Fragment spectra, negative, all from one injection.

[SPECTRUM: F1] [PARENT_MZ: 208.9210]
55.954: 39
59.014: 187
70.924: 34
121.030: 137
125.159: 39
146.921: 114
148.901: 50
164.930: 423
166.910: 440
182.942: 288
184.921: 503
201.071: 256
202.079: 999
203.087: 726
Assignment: Neutral losses: C2H2O to 166.910, CO2 to 164.930. No confident formula. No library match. The spectrum may be mixed. It comes off at 5 s. Collision energy 40.

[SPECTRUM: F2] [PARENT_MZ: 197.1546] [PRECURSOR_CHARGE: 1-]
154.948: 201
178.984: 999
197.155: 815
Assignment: Tentative composition C12H21O2-. Some main peaks are unassigned, so the spectrum may be mixed. It comes off at 11 s. Collision energy 40.

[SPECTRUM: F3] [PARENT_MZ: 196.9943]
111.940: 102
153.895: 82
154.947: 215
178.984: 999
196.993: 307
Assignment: Likely inorganic or metal-containing ion. Estimated probability 0.65. The spectrum may be mixed. It comes off at 13 s. Collision energy 40.

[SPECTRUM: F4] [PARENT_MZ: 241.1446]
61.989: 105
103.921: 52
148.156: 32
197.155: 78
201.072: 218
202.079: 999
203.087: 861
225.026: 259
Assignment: Tentative composition C13H21O4-. This ion alone may not settle the call. Some main peaks are unassigned, so the spectrum may be mixed. The spectrum may be mixed. It comes off at 17 s. Collision energy 40.

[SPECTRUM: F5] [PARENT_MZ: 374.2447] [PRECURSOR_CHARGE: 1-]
101.061: 7 = C5H9O2-
202.079: 18
203.087: 15
232.109: 67 = C12H14N3O2-
289.180: 14 = C16H23N3O2-•
290.188: 20 = C16H24N3O2-
316.166: 12 = C17H22N3O3-
358.214: 8 = C20H28N3O3-
374.245: 999 = C21H32N3O3- precursor
Assignment: Tentatively CC(C)(C)C(=O)Nc1cc(NC(=O)C(C)(C)C)cc(NC(=O)C(C)(C)C)c1 (C21H33N3O3, [M-H]-). Likely class: Benzene and substituted derivatives. Estimated probability 0.64. It comes off at 21 s. Collision energy 40.
Structure candidates for C21H33N3O3 [M-H]-, most likely first: CC(C)(C)C(=O)Nc1cc(NC(=O)C(C)(C)C)cc(NC(=O)C(C)(C)C)c1: 0.64; CC(C)(C)C(=O)Nc1ccc(NC(=O)C(C)(C)C)c(NC(=O)C(C)(C)C)c1: 0.03; other: 0.33

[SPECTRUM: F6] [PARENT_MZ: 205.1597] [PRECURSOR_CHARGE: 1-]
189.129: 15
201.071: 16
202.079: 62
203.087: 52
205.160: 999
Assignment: The ion is C14H21O-. It comes off at 21 s. Collision energy 40.

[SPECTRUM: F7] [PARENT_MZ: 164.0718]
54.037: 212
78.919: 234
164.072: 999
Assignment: The ion is C9H10NO2-. This scan alone may not settle the call. The spectrum may be mixed. It comes off at 21 s. Collision energy 10.

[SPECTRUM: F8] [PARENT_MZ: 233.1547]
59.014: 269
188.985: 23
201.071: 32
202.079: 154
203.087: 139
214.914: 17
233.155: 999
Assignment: Likely formula C15H22O2 ([M-H]-, ion C15H21O2-). It comes off at 21 s. Collision energy 40.

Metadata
MS platform: Thermo Orbitrap Exploris 120
Run type: pooled QC
Sample: chromatography: HILIC; Atlantis Premier BEH Z-HILIC Column (2.1 × 100 mm, 1.7 μm); material: Tumor cells
Project: Metabolic Flux Analysis of Glycolysis and the Pentose Phosphate Pathway Using U-¹³C-Glucose Stable Isotope Tracing in Wild-type and sgTIGAR HT-29 Cl.16E Cells
